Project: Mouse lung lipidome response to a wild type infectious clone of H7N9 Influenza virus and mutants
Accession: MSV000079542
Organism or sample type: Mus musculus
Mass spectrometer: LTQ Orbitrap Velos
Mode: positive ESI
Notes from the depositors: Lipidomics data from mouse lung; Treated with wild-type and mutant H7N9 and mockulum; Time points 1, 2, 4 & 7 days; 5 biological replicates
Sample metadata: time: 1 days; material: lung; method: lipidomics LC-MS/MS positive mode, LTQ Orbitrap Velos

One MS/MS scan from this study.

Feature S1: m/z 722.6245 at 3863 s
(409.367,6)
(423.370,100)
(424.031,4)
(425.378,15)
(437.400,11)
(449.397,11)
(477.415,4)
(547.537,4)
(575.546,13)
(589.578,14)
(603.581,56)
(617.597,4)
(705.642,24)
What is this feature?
The ion is C44H84NO6+. Class: Glycerolipids. A better scan would help confirm this. Confidence 0.96.
Peaks: 409.367 = C26H49O3+; 449.397 = C29H53O3+
